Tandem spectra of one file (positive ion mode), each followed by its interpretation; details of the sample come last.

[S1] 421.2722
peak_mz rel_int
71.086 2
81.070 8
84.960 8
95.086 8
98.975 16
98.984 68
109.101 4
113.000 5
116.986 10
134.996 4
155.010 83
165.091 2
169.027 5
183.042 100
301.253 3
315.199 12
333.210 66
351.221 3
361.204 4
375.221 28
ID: Best ion formula, uncertain: C21H42O6P+. Observed at 427 s.
Annotated peaks: 81.070 C6H9+ | 95.086 C7H11+ | 98.984 H4O4P+ | 109.101 C8H13+ | 113.000 CH6O4P+ | 155.010 C3H8O5P+ | 169.027 C4H10O5P+ | 183.042 C5H12O5P+
Structure candidates for C21H41O6P [M+H]+, most likely first: CCCCCCCC=CCCCCCCCCC1OCC(COP(=O)(O)O)O1, p=0.16 | CCCCCCCCC=CCCCCCCCC1OCC(COP(=O)(O)O)O1, p=0.13 | CPA(18:0/0:0), CCCCCCCCCCCCCCCCCC(=O)OCC1COP(=O)(O)O1, p=0.09 | CCCCCCCCCCCCCCCC(=O)OC=CCOP(=O)(O)OCC, p=0.06 | other, p=0.56

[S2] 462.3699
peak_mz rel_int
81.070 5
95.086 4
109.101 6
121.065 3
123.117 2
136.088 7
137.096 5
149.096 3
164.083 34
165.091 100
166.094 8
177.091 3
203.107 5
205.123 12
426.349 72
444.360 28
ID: Losses from the precursor: H2O to 444.360, 2 H2O to 426.349. Candidate ion formulas, none certain: C27H48N3O3+ (93% of fragment height); C25H53NO4P+ (93% of fragment height). If right, neutral C27H47N3O3, [M+H]+. Assuming C27H48N3O3+: main product ions: 444.360 C27H46N3O2+, 426.349 C27H44N3O+, 205.123 C13H17O2+, 203.107 C13H15O2+, 165.091 C10H13O2+, 137.096 C9H13O+, 109.101 C8H13+, 81.070 C6H9+. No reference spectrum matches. Observed at 427 s.

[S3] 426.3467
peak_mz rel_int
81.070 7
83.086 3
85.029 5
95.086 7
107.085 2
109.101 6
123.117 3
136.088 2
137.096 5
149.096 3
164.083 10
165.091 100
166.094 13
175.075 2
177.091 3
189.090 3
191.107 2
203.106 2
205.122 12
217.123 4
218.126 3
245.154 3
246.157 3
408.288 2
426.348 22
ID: Small ions: 165.091 C10H13O2+, 137.096 C9H13O+, 109.101 C8H13+, 95.086 C7H11+, 81.070 C6H9+. No formula scored well. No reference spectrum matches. Observed at 428 s.

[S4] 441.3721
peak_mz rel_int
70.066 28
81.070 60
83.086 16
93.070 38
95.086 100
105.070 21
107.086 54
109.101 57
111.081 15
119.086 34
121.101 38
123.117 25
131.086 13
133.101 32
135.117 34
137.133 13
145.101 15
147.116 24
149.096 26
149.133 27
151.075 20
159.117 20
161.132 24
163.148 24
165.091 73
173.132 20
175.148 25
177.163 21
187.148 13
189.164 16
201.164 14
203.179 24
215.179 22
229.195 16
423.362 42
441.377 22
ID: Losses from the precursor: H2O to 423.362. Small ions: 173.132 C13H17+, 165.091 C10H13O2+, 163.148 C12H19+, 161.132 C12H17+, 159.117 C12H15+, 151.075 C9H11O2+, 149.133 C11H17+, 149.096 C10H13O+, 147.116 C11H15+, 145.101 C11H13+, 137.133 C10H17+, 131.086 C10H11+, 119.086 C9H11+, 111.081 C7H11O+, 109.101 C8H13+, 107.086 C8H11+, 105.070 C8H9+, 95.086 C7H11+, 93.070 C7H9+, 83.086 C6H11+, 81.070 C6H9+, 70.066 C4H8N+. No formula scored well. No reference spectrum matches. Observed at 429 s.

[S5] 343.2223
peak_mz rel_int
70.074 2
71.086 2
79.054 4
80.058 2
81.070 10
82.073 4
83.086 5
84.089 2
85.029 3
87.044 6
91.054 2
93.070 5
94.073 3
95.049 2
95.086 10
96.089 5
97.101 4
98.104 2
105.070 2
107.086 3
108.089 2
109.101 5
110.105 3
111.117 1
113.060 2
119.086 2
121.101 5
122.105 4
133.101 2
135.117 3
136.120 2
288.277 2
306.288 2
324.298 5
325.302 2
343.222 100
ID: Small ions: 119.086 C9H11+, 113.060 C6H9O2+, 111.117 C8H15+, 109.101 C8H13+, 107.086 C8H11+, 105.070 C8H9+, 97.101 C7H13+, 95.086 C7H11+, 95.049 C6H7O+, 93.070 C7H9+, 91.054 C7H7+, 87.044 C4H7O2+, 85.029 C4H5O2+, 83.086 C6H11+, 81.070 C6H9+, 79.054 C6H7+, 71.086 C5H11+. No formula scored well. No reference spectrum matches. Observed at 431 s.

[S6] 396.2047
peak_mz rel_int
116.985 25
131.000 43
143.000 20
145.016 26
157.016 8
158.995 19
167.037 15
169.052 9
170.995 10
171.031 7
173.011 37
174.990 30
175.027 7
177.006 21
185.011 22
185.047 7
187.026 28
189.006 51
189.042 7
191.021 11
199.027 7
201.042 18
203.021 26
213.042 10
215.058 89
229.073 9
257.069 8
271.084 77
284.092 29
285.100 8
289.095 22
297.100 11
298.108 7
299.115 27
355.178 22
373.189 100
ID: Likely metal adduct ion. Observed at 431 s.

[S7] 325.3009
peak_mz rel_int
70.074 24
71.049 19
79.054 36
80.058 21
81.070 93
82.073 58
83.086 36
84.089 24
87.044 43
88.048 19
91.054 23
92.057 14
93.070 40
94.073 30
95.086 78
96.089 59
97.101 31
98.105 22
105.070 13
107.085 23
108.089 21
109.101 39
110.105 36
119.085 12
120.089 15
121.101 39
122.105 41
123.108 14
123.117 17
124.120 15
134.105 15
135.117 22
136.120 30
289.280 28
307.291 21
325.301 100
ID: Losses from the precursor: H2O to 307.291, 2 H2O to 289.280. Small ions: 119.085 C9H11+, 109.101 C8H13+, 107.085 C8H11+, 105.070 C8H9+, 97.101 C7H13+, 95.086 C7H11+, 93.070 C7H9+, 91.054 C7H7+, 87.044 C4H7O2+, 83.086 C6H11+, 81.070 C6H9+, 79.054 C6H7+, 71.049 C4H7O+. No formula scored well. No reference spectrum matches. Observed at 433 s.

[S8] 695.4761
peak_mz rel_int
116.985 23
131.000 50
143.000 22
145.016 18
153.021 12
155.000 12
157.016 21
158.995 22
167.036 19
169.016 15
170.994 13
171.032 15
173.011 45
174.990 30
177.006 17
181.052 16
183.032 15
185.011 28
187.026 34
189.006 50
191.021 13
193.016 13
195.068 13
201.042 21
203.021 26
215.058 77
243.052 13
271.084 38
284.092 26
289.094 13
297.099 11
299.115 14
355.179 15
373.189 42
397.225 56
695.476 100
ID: Candidate ion formulas, none certain: C38H68N2O7P+ (100% of fragment height). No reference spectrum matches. Observed at 433 s.

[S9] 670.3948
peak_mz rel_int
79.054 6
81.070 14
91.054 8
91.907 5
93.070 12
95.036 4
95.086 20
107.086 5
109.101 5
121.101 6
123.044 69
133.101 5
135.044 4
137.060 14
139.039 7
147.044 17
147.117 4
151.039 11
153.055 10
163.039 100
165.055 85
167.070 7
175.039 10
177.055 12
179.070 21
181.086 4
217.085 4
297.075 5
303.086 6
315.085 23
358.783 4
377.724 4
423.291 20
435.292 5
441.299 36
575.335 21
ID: Small ions: 153.055 C8H9O3+, 139.039 C7H7O3+, 137.060 C8H9O2+, 123.044 C7H7O2+, 107.086 C8H11+, 95.086 C7H11+, 93.070 C7H9+, 91.054 C7H7+, 81.070 C6H9+, 79.054 C6H7+. No formula scored well. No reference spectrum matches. Observed at 438 s.

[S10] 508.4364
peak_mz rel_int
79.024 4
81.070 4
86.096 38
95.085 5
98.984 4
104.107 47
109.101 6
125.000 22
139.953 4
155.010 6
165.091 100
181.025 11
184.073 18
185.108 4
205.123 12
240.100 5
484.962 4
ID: Ion formula C31H58NO4+; adduct and structure open. This scan alone may not settle the call. Observed at 438 s.
Annotated peaks: 95.085 C7H11+ | 109.101 C8H13+ | 165.091 C10H13O2+ | 184.073 C9H12O4+• | 205.123 C13H17O2+

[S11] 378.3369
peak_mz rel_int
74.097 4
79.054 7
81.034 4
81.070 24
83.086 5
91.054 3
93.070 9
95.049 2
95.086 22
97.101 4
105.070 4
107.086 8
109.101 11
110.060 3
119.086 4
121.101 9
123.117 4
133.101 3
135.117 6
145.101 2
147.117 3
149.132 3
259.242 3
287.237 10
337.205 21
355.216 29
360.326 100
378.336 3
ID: A weak lead: FA 20:3;O amide of isobutylamine, C24H43NO2, [M+H]+. Observed at 439 s.
Annotated peaks: 74.097 C4H12N+ | 79.054 C6H7+ | 81.070 C6H9+ | 83.086 C6H11+ | 93.070 C7H9+ | 95.086 C7H11+ | 97.101 C7H13+ | 105.070 C8H9+ | 107.086 C8H11+ | 109.101 C8H13+ | 360.326 C24H42NO+ | 378.336 C24H44NO2+ precursor

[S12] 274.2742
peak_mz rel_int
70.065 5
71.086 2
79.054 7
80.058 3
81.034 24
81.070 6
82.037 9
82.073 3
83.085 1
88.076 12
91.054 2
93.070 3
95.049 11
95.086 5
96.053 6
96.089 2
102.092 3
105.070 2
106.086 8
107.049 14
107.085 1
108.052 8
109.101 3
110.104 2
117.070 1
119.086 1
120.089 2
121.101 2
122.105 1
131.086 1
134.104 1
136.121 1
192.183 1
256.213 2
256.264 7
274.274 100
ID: Ion formula C16H36NO2+; adduct and structure open. Observed at 439 s.

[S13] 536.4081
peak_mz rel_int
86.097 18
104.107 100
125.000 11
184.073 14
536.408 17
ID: Likely the lipid LPC O-20:1 (C28H58NO6P, [M+H]+). Observed at 442 s.
Annotated peaks: 86.097 C5H12N+ | 104.107 C5H14NO+ | 125.000 C2H6O4P+ | 184.073 C5H15NO4P+ | 536.408 C28H59NO6P+ precursor

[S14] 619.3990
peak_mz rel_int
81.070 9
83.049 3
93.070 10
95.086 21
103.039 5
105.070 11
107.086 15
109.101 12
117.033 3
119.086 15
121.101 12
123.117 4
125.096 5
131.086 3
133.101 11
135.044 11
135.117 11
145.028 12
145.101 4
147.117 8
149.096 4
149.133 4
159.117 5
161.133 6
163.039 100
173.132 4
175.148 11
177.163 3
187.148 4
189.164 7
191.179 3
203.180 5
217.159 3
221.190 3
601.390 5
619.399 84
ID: [M+H]+ of C39H54O6; a weak lead is 3beta-O-cis-caffeoylbetulinic acid, C=C(C)C1CCC2(C(=O)O)CCC3(C)C(CCC4C5(C)CCC(OC(=O)C=Cc6ccc(O)c(O)c6)C(C)(C)C5CCC43C)C12 or something close to it. Observed at 442 s.
Annotated peaks: 81.070 C6H9+ | 93.070 C7H9+ | 95.086 C7H11+ | 103.039 C4H7O3+ | 105.070 C8H9+ | 107.086 C8H11+ | 109.101 C8H13+ | 119.086 C9H11+ | 125.096 C8H13O+ | 135.044 C8H7O2+ | 145.028 C9H5O2+ | 145.101 C11H13+ | 147.117 C11H15+ | 149.096 C10H13O+ | 159.117 C12H15+ | 161.133 C12H17+ | 163.039 C9H7O3+ | 175.148 C13H19+ | 189.164 C14H21+ | 203.180 C15H23+ | 601.390 C39H53O5+ | 619.399 C39H55O6+ precursor
Structure candidates for C39H54O6 [M+H]+, most likely first: 3beta-O-cis-caffeoylbetulinic acid, C=C(C)C1CCC2(C(=O)O)CCC3(C)C(CCC4C5(C)CCC(OC(=O)C=Cc6ccc(O)c(O)c6)C(C)(C)C5CCC43C)C12, p=0.15 | other, p=0.85

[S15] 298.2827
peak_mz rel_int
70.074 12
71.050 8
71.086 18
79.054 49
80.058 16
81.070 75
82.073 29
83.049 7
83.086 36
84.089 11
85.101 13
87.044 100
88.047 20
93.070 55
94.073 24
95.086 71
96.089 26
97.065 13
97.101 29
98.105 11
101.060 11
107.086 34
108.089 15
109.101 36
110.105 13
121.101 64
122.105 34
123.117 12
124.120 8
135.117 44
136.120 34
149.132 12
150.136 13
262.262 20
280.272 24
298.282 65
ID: Best ion formula, uncertain: C19H37O2+. What was isolated is the M+1 isotope of that ion. Observed at 444 s.

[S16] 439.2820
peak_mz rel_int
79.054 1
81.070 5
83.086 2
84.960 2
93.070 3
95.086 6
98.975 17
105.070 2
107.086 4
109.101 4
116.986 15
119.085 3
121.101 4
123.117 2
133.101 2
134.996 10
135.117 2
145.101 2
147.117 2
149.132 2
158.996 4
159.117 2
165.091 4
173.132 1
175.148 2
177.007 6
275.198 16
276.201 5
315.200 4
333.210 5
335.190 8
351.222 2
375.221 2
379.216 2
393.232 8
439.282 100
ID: Small ions: 173.132 C13H17+, 165.091 C10H13O2+, 159.117 C12H15+, 149.132 C11H17+, 147.117 C11H15+, 145.101 C11H13+, 119.085 C9H11+, 109.101 C8H13+, 107.086 C8H11+, 105.070 C8H9+, 95.086 C7H11+, 93.070 C7H9+, 83.086 C6H11+, 81.070 C6H9+, 79.054 C6H7+. No formula scored well. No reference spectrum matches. Observed at 445 s.

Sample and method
Organisms in the study include: Homo sapiens, Solanum lycopersicum
Mass spectrometer: Q Exactive
Study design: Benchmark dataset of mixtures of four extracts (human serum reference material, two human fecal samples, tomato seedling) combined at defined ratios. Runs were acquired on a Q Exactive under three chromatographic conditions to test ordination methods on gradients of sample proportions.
This injection: group: mixture percent fecal 1_fecal 2_tomato_serum: 40_20_20_20; method: C18-RTshift chromatography, positive mode, Q Exactive; extract: 70/30 methanol/water, SPE; material: mixture of extracts
Study: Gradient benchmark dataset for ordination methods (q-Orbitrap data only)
